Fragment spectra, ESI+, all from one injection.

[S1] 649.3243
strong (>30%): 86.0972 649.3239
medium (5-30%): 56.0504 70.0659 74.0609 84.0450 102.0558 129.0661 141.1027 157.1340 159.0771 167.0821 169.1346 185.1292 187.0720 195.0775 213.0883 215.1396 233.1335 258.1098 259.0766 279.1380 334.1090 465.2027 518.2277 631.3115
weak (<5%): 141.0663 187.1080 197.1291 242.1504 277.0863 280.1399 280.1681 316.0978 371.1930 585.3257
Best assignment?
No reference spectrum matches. No confident formula. Low-mass fragments fit 157.1340 C8H17N2O+, 102.0558 C4H8NO2+, 86.0972 C5H12N+. Eluted at 456 s.

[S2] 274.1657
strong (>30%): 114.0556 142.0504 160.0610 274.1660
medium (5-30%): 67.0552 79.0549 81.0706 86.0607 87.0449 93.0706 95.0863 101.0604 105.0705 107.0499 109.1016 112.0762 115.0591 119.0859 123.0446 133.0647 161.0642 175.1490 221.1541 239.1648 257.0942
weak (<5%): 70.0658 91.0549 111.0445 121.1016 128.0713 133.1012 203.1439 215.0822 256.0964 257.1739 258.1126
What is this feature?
Likely formula C13H23NO5 ([M+H]+, ion C13H24NO5+). Likely class: Carboxylic acids and derivatives. A better scan would help confirm this. Eluted at 456 s.
Possible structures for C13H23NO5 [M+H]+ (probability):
CCCCCC(=O)CC(NCCCC(=O)O)C(=O)O (in silico) 17%
something else 83%

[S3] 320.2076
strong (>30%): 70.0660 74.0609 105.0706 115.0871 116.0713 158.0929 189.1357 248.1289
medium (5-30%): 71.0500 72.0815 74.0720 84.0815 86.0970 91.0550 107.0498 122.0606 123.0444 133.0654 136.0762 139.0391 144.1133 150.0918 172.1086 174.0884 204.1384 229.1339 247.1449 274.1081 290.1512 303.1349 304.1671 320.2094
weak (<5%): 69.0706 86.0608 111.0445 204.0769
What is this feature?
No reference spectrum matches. No confident formula. Low-mass fragments fit 116.0713 C5H10NO2+, 115.0871 C5H11N2O+, 105.0706 C8H9+. Eluted at 457 s.

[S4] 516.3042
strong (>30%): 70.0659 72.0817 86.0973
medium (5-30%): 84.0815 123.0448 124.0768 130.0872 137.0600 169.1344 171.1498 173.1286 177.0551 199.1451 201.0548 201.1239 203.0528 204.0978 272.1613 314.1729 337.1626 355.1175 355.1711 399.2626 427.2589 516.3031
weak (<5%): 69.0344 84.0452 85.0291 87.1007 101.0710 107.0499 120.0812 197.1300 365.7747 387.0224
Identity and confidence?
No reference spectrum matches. No confident formula. Low-mass fragments fit 130.0872 C6H12NO2+, 86.0973 C5H12N+, 70.0659 C4H8N+. Eluted at 457 s.

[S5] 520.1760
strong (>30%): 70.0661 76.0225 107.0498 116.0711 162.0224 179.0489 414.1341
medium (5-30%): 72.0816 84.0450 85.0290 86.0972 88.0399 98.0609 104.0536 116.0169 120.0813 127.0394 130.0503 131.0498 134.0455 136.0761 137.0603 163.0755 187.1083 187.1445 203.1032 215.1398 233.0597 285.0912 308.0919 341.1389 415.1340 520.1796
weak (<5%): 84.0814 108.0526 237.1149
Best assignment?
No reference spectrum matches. Tentative formulas, best first: C24H30N3O8S+ (82% of fragment height). Low-mass fragments fit 116.0711 C5H10NO2+, 107.0498 C7H7O+, 86.0972 C5H12N+. Eluted at 448 s.

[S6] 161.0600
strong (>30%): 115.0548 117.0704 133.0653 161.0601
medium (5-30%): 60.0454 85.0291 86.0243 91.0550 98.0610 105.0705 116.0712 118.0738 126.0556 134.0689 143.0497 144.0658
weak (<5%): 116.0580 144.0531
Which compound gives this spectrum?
Likely formula C10H8O2 ([M+H]+, ion C10H9O2+). Eluted at 449 s.

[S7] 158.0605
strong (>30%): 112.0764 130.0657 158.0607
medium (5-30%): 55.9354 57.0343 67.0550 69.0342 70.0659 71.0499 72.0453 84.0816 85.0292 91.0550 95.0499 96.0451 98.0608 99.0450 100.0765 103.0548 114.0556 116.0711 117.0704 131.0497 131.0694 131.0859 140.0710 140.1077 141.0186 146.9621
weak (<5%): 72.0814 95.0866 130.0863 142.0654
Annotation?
Best ion formula, uncertain: C10H8NO+. Eluted at 448 s.

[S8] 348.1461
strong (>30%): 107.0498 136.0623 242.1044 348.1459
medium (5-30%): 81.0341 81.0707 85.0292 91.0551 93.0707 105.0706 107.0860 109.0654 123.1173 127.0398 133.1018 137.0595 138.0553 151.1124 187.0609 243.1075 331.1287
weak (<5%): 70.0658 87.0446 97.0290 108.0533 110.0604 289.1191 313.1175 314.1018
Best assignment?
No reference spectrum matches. Tentative formulas, best first: C19H18N5O2+ (87% of fragment height). Low-mass fragments fit 136.0623 C5H6N5+, 133.1018 C10H13+, 107.0498 C7H7O+. Eluted at 448 s.

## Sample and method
Organism: Cyrtopodium glutiniferum
Mass spectrometer: Q Exactive Plus
Preparation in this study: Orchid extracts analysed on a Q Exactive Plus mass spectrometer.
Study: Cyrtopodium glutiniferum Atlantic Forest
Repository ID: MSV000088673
